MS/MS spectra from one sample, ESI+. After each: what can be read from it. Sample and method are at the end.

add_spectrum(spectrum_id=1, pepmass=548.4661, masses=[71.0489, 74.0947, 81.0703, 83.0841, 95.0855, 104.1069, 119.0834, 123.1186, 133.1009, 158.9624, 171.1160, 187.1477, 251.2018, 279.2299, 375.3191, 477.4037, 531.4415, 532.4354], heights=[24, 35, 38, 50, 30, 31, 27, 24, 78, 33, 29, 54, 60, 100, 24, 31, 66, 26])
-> Ion formula probably C34H62NO4+. Retention 12.6 min.
Fragment ions: 71.0489 C4H7O+; 81.0703 C6H9+; 95.0855 C7H11+; 104.1069 C5H14NO+; 133.1009 C10H13+; 171.1160 C13H15+; 187.1477 C14H19+; 251.2018 C16H27O2+; 279.2299 C18H31O2+; 531.4415 C34H59O4+; 532.4354 C33H58NO4+

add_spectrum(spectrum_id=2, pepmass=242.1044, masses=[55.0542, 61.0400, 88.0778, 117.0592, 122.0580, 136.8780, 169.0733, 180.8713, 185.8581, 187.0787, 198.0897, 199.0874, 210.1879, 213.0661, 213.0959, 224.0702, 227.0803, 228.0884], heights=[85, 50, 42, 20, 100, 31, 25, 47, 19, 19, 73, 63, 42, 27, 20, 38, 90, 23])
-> Ion formula probably C12H12N5O+. Retention 12.4 min.
Fragment ions: 55.0542 C4H7+; 122.0580 C5H6N4+•; 198.0897 C11H10N4+•; 224.0702 C12H8N4O+•; 227.0803 C11H9N5O+•; 228.0884 C11H10N5O+

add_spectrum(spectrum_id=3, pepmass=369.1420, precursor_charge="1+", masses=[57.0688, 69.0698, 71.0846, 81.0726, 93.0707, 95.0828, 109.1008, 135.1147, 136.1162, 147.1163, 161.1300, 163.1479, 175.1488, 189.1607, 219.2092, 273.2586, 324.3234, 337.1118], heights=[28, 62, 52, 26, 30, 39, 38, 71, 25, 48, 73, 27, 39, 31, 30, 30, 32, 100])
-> Ion formula probably C19H30BrO2+. A better scan would help confirm this. Retention 12.4 min.

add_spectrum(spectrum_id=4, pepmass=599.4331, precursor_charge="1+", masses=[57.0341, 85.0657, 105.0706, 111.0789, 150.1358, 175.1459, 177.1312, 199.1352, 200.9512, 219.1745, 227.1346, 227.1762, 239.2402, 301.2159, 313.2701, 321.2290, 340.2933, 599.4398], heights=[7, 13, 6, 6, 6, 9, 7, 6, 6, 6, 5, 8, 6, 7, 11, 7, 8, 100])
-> Low-mass fragments fit 105.0706 C8H9+, 85.0657 C5H9O+, 57.0341 C3H5O+. Retention 12.9 min.

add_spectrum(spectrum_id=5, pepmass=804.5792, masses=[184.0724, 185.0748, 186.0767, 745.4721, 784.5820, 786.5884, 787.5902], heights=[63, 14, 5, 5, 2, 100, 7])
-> Ion formula probably C43H83NO10P+. Some main peaks are unassigned, so the spectrum may be mixed. Retention 12.9 min.

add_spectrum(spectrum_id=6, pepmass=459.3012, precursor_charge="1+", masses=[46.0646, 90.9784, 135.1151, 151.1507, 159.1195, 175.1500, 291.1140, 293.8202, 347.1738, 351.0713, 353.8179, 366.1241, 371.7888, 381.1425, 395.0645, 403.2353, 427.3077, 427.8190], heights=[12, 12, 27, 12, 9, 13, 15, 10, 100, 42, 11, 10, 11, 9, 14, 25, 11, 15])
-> Ion formula probably C30H39N2O2+. Retention 12.4 min.

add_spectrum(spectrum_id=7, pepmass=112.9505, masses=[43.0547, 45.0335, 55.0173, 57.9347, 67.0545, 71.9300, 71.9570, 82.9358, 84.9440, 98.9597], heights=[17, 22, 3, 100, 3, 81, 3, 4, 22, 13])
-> No annotation. Retention 12.8 min.

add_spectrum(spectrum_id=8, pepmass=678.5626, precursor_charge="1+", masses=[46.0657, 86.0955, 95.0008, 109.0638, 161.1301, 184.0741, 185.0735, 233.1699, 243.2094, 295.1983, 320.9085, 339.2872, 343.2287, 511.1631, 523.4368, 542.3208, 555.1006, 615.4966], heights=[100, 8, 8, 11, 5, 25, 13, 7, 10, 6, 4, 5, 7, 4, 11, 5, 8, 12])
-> Low-mass fragments fit 86.0955 C5H12N+, 46.0657 C2H8N+. Retention 12.7 min.

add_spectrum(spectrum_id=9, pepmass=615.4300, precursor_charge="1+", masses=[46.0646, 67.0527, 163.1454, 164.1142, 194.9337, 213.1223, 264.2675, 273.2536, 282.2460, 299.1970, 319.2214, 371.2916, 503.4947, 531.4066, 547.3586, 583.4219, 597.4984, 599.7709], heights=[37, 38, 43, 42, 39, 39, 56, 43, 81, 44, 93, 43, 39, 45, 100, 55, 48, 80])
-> Low-mass fragments fit 46.0646 C2H8N+. Retention 12.6 min.

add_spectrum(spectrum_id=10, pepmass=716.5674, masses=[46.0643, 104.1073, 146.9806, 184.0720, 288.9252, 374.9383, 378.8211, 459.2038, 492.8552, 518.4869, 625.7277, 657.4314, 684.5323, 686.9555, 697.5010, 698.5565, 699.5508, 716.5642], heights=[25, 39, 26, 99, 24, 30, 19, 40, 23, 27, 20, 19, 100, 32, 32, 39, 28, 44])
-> Precursor loses H2O to 698.5565. Low-mass fragments fit 104.1073 C5H14NO+, 46.0643 C2H8N+. Possible markers: 104.1073 (choline). Retention 12.9 min.

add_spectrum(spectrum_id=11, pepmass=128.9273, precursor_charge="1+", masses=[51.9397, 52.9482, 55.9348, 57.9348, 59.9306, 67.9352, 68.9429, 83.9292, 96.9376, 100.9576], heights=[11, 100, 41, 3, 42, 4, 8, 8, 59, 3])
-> Reads as inorganic or metal-containing ion. Retention 12.7 min.

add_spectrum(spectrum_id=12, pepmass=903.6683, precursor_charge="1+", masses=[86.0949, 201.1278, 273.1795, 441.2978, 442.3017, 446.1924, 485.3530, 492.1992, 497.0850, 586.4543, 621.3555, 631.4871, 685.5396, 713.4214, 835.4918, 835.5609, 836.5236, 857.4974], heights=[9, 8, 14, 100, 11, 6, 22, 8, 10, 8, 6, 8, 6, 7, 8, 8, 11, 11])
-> Ion formula probably C52H91N2O10+. Retention 12.7 min.
Fragment ions: 201.1278 C14H17O+; 273.1795 C13H25N2O4+; 485.3530 C33H45N2O+; 631.4871 C34H67N2O8+

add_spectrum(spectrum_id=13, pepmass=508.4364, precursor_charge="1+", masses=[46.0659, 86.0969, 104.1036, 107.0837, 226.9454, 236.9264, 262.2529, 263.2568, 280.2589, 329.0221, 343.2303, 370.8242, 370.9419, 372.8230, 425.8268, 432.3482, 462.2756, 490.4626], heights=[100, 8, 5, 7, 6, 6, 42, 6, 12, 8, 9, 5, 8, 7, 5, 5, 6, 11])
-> Ion C31H58NO4+, likely [M+H]+ of C31H57NO4; structure open. Retention 12.7 min.
Fragment ions: 46.0659 C2H8N+; 86.0969 C5H12N+; 262.2529 C18H32N+

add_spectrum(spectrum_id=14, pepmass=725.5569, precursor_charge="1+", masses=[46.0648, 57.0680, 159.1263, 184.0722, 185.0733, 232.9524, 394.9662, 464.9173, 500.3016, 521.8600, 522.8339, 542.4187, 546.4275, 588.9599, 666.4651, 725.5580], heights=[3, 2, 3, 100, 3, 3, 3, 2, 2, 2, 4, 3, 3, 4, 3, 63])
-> Probably SM 36:4;O2, C41H77N2O6P, as [M+H]+. Retention 13.0 min.
Fragment ions: 184.0722 C5H15NO4P+; 725.5580 C41H78N2O6P+ precursor

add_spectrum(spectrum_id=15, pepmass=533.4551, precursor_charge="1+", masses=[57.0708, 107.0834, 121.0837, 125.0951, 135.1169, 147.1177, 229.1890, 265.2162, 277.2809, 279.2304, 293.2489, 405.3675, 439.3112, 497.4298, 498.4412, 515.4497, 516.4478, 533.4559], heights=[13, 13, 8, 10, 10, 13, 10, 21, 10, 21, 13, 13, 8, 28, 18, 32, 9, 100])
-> Ion formula probably C34H61O4+. Retention 12.5 min.

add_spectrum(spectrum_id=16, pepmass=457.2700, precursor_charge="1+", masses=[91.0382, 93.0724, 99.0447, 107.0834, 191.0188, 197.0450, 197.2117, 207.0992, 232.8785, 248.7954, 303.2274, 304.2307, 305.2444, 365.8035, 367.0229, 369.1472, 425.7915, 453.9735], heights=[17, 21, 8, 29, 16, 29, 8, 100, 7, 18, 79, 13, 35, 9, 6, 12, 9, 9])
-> Ion formula probably C26H37N2O5+. Retention 12.5 min.

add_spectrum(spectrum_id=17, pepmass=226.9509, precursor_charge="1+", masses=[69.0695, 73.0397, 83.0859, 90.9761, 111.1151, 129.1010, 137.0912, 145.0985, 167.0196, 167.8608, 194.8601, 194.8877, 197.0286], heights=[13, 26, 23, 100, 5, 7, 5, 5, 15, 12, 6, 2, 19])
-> Unassigned. Retention 12.5 min.

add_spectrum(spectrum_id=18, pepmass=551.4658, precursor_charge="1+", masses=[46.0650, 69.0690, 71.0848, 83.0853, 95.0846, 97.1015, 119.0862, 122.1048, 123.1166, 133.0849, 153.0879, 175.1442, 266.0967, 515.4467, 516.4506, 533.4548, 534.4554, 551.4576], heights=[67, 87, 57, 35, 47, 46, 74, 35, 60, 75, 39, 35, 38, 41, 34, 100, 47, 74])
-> Precursor loses H2O to 533.4548, 2 H2O to 515.4467. Low-mass fragments fit 123.1166 C9H15+, 119.0862 C9H11+, 97.1015 C7H13+, 83.0853 C6H11+, 71.0848 C5H11+, 69.0690 C5H9+, 46.0650 C2H8N+. Retention 12.4 min.

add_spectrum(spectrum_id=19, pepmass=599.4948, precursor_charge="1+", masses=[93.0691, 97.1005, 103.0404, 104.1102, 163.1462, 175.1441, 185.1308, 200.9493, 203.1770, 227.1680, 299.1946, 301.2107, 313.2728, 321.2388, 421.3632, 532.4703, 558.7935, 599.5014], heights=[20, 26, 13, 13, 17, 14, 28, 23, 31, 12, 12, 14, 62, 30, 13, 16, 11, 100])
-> Low-mass fragments fit 97.1005 C7H13+. Retention 13.0 min.

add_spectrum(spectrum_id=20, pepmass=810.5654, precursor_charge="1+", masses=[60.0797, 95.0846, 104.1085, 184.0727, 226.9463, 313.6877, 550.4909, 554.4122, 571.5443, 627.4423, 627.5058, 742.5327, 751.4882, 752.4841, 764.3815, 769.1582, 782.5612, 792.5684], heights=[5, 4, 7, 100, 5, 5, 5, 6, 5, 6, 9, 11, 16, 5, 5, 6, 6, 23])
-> Ion formula probably C45H81NO9P+. Retention 12.7 min.
Fragment ions: 60.0797 C3H10N+; 95.0846 C7H11+; 184.0727 C5H15NO4P+; 571.5443 C39H71O2+; 742.5327 C41H77NO8P+; 751.4882 C42H72O9P+; 752.4841 C41H71NO9P+

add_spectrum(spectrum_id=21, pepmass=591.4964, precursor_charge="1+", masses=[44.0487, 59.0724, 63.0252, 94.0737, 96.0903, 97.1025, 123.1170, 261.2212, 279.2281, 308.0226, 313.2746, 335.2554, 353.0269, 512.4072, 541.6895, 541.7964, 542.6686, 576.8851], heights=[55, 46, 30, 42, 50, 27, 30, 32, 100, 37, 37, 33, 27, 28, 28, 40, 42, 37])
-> Low-mass fragments fit 123.1170 C9H15+, 44.0487 C2H6N+. Retention 12.9 min.

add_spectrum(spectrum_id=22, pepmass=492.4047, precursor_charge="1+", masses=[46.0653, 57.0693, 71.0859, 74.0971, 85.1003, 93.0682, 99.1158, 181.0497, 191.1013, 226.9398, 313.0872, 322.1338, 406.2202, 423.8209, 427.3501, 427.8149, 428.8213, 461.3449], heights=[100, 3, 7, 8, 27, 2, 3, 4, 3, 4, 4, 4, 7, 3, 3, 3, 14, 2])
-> Ion formula probably C30H54NO4+. Retention 12.8 min.
Fragment ions: 46.0653 C2H8N+; 71.0859 C5H11+; 74.0971 C4H12N+; 85.1003 C6H13+

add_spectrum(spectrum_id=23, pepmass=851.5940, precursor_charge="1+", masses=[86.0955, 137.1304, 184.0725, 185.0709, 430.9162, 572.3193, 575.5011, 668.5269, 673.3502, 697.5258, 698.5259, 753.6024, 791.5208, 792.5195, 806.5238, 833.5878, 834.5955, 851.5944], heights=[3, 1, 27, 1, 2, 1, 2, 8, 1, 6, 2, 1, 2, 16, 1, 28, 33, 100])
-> Ion formula probably C48H85NO9P+. The selected precursor is its M+1 isotope peak. Retention 13.0 min.

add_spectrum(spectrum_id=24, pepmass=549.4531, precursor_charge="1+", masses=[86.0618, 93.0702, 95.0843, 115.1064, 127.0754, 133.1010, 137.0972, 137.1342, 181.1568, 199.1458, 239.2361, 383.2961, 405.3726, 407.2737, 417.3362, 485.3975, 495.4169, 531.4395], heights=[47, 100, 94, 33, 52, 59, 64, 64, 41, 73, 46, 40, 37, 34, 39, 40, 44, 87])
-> Precursor loses H2O to 531.4395. Low-mass fragments fit 133.1010 C10H13+, 93.0702 C7H9+. Retention 12.3 min.

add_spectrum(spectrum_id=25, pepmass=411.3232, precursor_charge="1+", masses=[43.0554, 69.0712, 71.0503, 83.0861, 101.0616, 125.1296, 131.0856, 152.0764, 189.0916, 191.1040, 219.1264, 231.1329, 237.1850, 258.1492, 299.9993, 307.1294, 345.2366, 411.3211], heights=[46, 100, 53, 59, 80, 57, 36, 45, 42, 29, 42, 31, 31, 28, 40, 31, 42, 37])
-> Low-mass fragments fit 131.0856 C10H11+, 83.0861 C6H11+. Retention 12.5 min.

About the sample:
Organism: Homo sapiens
MS platform: 6545 Q-TOF LC/MS
Study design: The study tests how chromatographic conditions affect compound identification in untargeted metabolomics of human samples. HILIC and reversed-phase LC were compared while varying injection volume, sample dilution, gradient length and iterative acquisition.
This injection: dose: 5 uL injection; method: reversed-phase LC
Project: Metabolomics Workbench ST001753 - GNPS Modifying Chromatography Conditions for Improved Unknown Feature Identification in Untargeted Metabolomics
